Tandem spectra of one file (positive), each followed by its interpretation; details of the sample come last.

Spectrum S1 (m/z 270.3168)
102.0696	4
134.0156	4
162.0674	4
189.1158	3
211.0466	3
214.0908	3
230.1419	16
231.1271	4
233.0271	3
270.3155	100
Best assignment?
Ion formula C18H40N+; adduct and structure open. A better scan would help confirm this. Eluted at 579 s.

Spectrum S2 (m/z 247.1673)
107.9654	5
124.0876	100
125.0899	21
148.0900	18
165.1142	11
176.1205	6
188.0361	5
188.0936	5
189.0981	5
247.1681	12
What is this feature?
Ion formula probably C12H19N6+. A better scan would help confirm this. Eluted at 570 s.
Annotated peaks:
m/z 124.0876 C6H10N3+
m/z 188.0936 C9H10N5+ (C3H9N lost)
m/z 247.1681 C12H19N6+ (precursor)

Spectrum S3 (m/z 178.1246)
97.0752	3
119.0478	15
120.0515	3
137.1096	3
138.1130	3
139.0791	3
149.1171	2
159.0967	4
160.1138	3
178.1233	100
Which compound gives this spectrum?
Losses from the precursor: H2O to 160.1138. No formula scored well. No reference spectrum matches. Eluted at 570 s.

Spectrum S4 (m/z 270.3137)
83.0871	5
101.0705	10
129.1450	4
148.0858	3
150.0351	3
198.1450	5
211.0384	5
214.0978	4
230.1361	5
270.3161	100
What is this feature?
Ion formula probably C18H40N+. A better scan would help confirm this. Eluted at 582 s.

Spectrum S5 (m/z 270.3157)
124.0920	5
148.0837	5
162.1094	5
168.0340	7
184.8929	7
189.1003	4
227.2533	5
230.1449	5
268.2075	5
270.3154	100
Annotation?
Ion formula probably C18H40N+. Eluted at 568 s.

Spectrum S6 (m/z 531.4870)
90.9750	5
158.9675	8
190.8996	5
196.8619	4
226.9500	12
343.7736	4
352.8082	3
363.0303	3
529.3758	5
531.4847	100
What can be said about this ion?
Ion formula probably C32H64N2NaO2+. This ion alone may not settle the call. Eluted at 583 s.

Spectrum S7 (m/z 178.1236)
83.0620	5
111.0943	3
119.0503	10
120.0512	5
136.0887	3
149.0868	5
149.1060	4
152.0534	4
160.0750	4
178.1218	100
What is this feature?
Ion formula C11H16NO+; adduct and structure open. A better scan would help confirm this. Eluted at 575 s.

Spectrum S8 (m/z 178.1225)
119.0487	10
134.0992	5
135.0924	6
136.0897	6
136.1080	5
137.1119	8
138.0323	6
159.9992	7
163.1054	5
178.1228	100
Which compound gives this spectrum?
Ion formula C11H16NO+; adduct and structure open. Eluted at 563 s.

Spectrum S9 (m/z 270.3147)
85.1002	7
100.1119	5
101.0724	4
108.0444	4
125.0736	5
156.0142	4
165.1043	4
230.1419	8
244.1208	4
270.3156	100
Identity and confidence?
Ion formula probably C18H40N+. Eluted at 565 s.

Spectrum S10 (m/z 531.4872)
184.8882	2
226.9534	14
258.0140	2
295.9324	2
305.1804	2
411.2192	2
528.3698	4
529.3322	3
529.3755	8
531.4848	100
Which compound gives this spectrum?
Ion formula C32H64N2NaO2+; adduct and structure open. This ion alone may not settle the call. Eluted at 585 s.

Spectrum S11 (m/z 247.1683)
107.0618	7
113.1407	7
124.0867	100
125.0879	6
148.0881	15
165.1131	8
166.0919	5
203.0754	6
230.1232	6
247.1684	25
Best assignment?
Ion formula probably C16H23O2+. A better scan would help confirm this. Some main peaks are unassigned, so the spectrum may be mixed. Eluted at 560 s.

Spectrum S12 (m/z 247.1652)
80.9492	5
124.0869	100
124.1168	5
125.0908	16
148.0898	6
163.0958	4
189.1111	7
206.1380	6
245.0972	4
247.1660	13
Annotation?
Ion formula C12H19N6+; adduct and structure open. A better scan would help confirm this. Eluted at 573 s.
Annotated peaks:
m/z 124.0869 C6H10N3+
m/z 247.1660 C12H19N6+ (precursor)

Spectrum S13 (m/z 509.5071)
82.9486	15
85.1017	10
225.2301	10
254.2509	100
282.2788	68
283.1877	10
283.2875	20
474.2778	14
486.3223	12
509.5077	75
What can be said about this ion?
Small ions: 85.1017 C6H13+. No formula scored well. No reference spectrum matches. Eluted at 583 s.

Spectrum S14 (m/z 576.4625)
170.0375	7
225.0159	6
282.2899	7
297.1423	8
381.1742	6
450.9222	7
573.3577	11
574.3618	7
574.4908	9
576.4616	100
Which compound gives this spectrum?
Ion formula probably C33H63NNaO5+. This ion alone may not settle the call. Eluted at 574 s.

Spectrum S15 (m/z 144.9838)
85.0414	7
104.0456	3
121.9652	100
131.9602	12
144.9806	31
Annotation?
Ion formula probably C5H2N2NaS+. A better scan would help confirm this. Some main peaks are unassigned, so the spectrum may be mixed. Eluted at 594 s.

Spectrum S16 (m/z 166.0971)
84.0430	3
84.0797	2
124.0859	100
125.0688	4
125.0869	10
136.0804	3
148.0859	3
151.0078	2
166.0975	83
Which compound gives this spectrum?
Ion C8H12N3O+, likely [M+H]+ of C8H11N3O; structure open. A better scan would help confirm this. Eluted at 562 s.
Candidates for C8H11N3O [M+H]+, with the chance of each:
N-(2,5-dimethylpyrimidin-4-yl)acetamide, CC(=O)Nc1nc(C)ncc1C (in silico): 0.06
N-(2,6-dimethylpyrimidin-4-yl)acetamide, CC(=O)Nc1cc(C)nc(C)n1 (in silico): 0.04
N-(4,6-dimethylpyrimidin-2-yl)acetamide, CC(=O)Nc1nc(C)cc(C)n1: 0.04
not listed: 0.86
Annotated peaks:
m/z 124.0859 C6H10N3+ (C2H2O lost)
m/z 166.0975 C8H12N3O+ (precursor)

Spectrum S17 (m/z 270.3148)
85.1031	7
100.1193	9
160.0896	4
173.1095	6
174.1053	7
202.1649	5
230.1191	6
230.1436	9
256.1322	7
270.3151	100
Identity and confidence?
Ion formula probably C18H40N+. Eluted at 571 s.

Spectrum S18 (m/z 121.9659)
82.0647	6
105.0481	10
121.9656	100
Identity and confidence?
Reads as inorganic or metal-containing ion. A better scan would help confirm this. Eluted at 600 s.

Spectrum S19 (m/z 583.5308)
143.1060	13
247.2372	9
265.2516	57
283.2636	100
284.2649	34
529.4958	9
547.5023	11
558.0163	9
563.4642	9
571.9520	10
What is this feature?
Ion C36H71O5+, likely [M+H]+ of C36H70O5; structure open. Class: Fatty Acyls. Eluted at 574 s.
Candidates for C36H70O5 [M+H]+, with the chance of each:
12-(12-hydroxyoctadecanoyloxy)octadecanoic acid, CCCCCCC(O)CCCCCCCCCCC(=O)OC(CCCCCC)CCCCCCCCCCC(=O)O: 0.20
12-(7-hydroxyoctadecanoyloxy)octadecanoic acid, CCCCCCCCCCCC(O)CCCCCC(=O)OC(CCCCCC)CCCCCCCCCCC(=O)O: 0.11
not listed: 0.69
Annotated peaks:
m/z 143.1060 C8H15O2+
m/z 265.2516 C18H33O+
m/z 283.2636 C18H35O2+
m/z 529.4958 C36H65O2+ (3 H2O lost)

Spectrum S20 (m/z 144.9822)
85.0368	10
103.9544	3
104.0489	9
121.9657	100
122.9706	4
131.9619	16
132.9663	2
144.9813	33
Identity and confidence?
Reads as inorganic or metal-containing ion. Eluted at 592 s.

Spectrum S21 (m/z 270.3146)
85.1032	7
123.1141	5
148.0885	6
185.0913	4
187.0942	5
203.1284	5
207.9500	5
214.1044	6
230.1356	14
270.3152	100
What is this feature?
Ion formula probably C18H40N+. A better scan would help confirm this. Eluted at 578 s.

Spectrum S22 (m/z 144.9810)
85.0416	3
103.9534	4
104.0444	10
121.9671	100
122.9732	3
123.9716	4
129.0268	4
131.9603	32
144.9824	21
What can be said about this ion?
Reads as inorganic or metal-containing ion. Eluted at 589 s.

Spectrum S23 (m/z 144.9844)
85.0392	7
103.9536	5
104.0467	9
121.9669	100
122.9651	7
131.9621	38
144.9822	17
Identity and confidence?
Reads as inorganic or metal-containing ion. A better scan would help confirm this. Eluted at 591 s.

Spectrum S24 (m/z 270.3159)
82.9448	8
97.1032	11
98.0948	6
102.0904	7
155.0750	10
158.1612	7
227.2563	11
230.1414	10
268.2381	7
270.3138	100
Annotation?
Ion formula probably C18H40N+. Eluted at 560 s.

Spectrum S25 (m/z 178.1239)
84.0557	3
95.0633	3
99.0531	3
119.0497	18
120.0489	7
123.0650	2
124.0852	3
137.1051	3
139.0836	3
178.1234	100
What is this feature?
Ion formula C11H16NO+; adduct and structure open. A better scan would help confirm this. Eluted at 581 s.

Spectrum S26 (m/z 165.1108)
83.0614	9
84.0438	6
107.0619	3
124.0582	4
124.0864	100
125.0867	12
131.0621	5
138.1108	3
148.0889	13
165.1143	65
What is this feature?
No formula scored well. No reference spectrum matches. Eluted at 590 s.

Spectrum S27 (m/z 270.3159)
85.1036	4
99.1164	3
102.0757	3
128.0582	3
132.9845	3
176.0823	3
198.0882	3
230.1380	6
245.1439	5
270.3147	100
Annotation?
Ion formula probably C18H40N+. Eluted at 565 s.

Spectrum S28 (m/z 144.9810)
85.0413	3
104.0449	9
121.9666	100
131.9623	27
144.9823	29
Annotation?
Ion formula probably C2H7ClO3P+. A better scan would help confirm this. Some main peaks are unassigned, so the spectrum may be mixed. Eluted at 593 s.

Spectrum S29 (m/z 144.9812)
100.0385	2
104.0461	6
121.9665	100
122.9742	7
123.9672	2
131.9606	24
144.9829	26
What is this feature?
Reads as inorganic or metal-containing ion. Eluted at 591 s.

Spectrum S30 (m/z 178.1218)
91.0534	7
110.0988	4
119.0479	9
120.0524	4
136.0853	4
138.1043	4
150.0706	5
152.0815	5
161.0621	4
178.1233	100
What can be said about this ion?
Ion formula probably C11H16NO+. A better scan would help confirm this. Eluted at 569 s.

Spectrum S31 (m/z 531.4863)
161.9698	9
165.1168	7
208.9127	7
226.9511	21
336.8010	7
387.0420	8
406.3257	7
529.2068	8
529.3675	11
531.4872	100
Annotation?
Ion formula probably C32H64N2NaO2+. This ion alone may not settle the call. Eluted at 582 s.

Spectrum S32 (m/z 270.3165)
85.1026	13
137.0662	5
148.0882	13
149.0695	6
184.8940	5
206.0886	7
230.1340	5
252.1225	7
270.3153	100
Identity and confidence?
Ion formula C18H40N+; adduct and structure open. A better scan would help confirm this. Eluted at 562 s.

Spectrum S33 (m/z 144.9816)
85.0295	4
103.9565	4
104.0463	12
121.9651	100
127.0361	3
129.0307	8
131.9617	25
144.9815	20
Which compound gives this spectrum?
Reads as inorganic or metal-containing ion. Eluted at 586 s.

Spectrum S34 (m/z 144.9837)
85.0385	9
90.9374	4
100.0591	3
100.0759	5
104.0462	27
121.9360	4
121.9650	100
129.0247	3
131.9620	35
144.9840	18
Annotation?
Ion formula probably C5H2N2NaS+. A better scan would help confirm this. Some main peaks are unassigned, so the spectrum may be mixed. Eluted at 583 s.

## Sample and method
Organism or sample type: Homo sapiens
MS platform: maXis impact HD
Extract: 90% ethanol-water
Method: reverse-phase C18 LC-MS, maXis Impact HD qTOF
Material: stool (fecal swab)
Data set: American Gut Phase 1 - Metabolomics
